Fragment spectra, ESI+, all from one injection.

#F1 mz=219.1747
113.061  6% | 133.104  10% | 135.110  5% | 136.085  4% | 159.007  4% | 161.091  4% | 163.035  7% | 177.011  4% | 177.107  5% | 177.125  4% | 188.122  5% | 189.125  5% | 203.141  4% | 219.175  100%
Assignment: The ion is C15H23O+. This scan alone may not settle the call. Observed at 5.1 min.

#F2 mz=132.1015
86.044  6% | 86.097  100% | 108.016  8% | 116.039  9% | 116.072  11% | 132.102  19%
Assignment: Likely formula C6H13NO2 ([M+H]+, ion C6H14NO2+). Likely class: Carboxylic acids and derivatives. Observed at 6.4 min.
Peaks: 86.097: C5H12N+; 132.102: C6H14NO2+ (precursor)
Ranked candidates for C6H13NO2 [M+H]+: Leucine, CC(C)CC(N)C(=O)O (0.11); Isoleucine, CCC(C)C(N)C(=O)O (0.03); other (0.86)

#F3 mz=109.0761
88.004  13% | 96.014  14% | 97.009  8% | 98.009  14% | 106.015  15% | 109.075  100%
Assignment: Likely formula C6H8N2 ([M+H]+, ion C6H9N2+). Observed at 8.3 min.

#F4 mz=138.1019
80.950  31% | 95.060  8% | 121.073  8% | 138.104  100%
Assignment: Best ion formula, uncertain: C7H12N3+. This scan alone may not settle the call. Observed at 9.6 min.

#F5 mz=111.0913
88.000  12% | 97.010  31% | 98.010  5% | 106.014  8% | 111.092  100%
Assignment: Best ion formula, uncertain: C6H11N2+. This scan alone may not settle the call. Observed at 9.8 min.

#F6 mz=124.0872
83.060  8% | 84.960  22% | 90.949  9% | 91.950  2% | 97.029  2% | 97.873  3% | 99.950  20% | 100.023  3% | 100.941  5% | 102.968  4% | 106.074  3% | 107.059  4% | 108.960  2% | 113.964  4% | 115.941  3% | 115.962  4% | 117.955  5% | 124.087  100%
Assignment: Reads as inorganic or metal-containing ion. Observed at 10.1 min.

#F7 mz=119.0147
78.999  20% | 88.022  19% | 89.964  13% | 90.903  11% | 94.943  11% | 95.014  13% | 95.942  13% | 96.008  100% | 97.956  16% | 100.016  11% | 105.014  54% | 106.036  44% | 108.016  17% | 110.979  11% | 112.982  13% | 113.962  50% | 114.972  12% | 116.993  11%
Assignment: Unknown. Observed at 10.2 min.

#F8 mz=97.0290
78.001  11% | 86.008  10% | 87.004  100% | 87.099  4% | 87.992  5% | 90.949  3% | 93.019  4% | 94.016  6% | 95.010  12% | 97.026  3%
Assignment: Best ion formula, uncertain: C5H5O2+. The call may need more than this one scan. Observed at 10.2 min.

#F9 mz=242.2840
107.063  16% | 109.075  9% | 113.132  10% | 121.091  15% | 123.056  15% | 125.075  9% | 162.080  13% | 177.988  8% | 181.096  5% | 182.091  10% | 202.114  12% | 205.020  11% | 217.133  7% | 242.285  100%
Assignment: Best ion formula, uncertain: C16H36N+. This scan alone may not settle the call. Observed at 11.9 min.

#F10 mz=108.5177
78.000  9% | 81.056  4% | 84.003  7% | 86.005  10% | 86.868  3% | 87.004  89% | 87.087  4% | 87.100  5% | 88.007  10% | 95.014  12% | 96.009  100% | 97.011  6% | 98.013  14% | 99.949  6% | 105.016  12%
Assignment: Not annotated. Observed at 12.2 min.

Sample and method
Source: Escherichia coli
Mass spectrometer: maXis 4G
Preparation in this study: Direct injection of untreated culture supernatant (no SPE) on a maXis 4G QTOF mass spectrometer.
Sample: setting: American Gut bloom isolates; extract: untreated, no SPE; method: direct injection, maXis 4G; material: culture supernatant
Project: AMG Bloom Attack untreated supernatant
